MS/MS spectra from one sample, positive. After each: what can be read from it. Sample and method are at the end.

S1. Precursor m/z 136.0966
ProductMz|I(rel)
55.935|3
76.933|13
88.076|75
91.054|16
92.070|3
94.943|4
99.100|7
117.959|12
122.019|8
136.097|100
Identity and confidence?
Ranked ion formulas (unconfirmed): C5H14NO3+ (29% of fragment height). tR 0.3 min.

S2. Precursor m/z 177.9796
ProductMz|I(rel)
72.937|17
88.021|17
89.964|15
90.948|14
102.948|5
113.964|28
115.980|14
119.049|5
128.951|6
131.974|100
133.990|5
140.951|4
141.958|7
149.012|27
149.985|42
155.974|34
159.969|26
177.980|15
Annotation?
Reads as inorganic or metal-containing ion. tR 0.4 min.

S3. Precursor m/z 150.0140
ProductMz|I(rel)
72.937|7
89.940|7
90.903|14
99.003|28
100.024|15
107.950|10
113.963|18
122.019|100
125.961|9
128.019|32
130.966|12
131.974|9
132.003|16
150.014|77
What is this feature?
Precursor loses H2O to 132.003, CO to 122.019. tR 1.4 min.

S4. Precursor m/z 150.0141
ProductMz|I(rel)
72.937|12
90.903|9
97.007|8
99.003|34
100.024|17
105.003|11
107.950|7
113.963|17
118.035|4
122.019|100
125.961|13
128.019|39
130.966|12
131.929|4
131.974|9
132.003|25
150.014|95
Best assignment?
Precursor loses H2O to 132.003, CO to 122.019. tR 1.9 min.

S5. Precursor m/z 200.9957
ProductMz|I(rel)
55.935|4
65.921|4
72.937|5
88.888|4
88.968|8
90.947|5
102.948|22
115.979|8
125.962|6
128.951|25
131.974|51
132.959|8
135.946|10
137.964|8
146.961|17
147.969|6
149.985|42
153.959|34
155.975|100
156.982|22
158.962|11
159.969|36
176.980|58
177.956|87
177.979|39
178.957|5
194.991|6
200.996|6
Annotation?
Reads as inorganic or metal-containing ion. tR 2.2 min.

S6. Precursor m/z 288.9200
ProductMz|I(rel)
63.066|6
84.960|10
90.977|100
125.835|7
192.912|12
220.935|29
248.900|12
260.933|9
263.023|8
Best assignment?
Reads as inorganic or metal-containing ion. tR 2.3 min.

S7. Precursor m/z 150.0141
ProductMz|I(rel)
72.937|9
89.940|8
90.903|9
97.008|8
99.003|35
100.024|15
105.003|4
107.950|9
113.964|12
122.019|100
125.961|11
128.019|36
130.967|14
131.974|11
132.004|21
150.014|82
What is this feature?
Precursor loses H2O to 132.004, CO to 122.019. tR 2.4 min.

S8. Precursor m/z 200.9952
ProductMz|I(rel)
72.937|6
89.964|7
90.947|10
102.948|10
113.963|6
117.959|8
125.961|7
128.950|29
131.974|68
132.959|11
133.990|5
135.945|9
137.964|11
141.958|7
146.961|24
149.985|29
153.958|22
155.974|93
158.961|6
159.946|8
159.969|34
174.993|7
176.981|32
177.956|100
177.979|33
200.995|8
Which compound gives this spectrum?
Reads as inorganic or metal-containing ion. tR 3.0 min.

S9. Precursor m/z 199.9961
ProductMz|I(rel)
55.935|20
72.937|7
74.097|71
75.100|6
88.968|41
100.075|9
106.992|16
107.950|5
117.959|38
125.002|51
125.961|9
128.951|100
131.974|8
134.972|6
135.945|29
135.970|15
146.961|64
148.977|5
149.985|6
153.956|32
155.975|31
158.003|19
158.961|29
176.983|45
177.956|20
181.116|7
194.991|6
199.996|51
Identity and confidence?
Reads as inorganic or metal-containing ion. tR 3.8 min.

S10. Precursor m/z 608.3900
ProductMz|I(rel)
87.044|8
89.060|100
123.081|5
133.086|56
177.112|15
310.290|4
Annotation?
Not annotated. tR 4.2 min.

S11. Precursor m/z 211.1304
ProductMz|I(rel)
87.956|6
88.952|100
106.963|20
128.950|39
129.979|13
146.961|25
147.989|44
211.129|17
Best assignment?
Reads as inorganic or metal-containing ion. tR 4.7 min.

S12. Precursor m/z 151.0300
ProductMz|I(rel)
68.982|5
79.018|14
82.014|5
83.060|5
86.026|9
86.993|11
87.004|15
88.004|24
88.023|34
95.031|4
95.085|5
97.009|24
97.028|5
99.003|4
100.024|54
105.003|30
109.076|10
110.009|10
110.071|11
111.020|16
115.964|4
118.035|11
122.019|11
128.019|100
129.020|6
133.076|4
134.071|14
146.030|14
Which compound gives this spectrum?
Not annotated. tR 5.1 min.

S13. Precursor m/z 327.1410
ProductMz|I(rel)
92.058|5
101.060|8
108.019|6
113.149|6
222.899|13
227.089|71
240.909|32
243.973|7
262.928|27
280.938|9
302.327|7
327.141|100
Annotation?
Unknown. tR 5.1 min.

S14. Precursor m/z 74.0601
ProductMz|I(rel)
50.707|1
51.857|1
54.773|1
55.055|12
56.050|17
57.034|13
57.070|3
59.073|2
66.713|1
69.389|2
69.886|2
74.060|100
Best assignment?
C3H8NO+; most likely C3H7NO as [M+H]+. No structure assigned. tR 5.2 min.
Peak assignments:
m/z 74.060 precursor
m/z 57.034 C3H5O+ (loss of NH3)
m/z 56.050 C3H6N+ (loss of H2O)
Ranked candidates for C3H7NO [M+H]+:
Aminoacetone, CC(=O)CN 0.24
Propanamide, CCC(N)=O 0.04
3-Aminopropanal, NCCC=O 0.03
none of these 0.69

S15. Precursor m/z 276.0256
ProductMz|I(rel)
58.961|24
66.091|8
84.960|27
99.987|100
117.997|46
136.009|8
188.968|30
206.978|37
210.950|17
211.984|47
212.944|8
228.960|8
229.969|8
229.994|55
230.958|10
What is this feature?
Reads as inorganic or metal-containing ion. tR 5.6 min.

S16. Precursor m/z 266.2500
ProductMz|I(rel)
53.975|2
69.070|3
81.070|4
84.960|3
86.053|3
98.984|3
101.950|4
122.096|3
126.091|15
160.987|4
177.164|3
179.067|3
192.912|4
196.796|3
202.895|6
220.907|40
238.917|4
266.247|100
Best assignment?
Not annotated. tR 7.3 min.

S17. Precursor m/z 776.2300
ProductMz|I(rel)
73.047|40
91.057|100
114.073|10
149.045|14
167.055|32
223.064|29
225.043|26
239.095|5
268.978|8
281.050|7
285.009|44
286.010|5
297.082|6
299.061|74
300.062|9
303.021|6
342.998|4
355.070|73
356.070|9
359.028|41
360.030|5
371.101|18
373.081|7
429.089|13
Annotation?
Reads as siloxane background ion. tR 9.8 min.

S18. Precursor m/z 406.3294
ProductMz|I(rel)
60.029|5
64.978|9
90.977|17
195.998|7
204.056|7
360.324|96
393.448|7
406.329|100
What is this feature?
Precursor loses CH2O2 to 360.324. Ranked ion formulas (unconfirmed): C25H44NO3+ (45% of fragment height). tR 10.0 min.

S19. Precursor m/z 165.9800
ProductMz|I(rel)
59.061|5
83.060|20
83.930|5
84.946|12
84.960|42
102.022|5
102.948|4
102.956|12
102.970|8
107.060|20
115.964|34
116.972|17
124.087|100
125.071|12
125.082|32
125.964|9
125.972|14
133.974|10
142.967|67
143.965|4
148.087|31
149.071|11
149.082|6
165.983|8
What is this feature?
Not annotated. tR 11.9 min.

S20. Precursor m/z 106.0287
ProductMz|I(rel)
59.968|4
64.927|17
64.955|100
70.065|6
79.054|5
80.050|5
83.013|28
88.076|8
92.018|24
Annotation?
Not annotated. tR 12.0 min.

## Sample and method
Source given for the study: food fermentation metagenome
Acquired on: Q Exactive
Study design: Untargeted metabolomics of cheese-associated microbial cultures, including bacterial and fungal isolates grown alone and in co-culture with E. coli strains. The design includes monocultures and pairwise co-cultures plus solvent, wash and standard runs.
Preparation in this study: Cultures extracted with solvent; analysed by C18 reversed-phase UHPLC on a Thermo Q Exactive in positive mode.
Method: C18 RP-UHPLC positive, Q Exactive
Study: cheese cultures - Jan 2018
MassIVE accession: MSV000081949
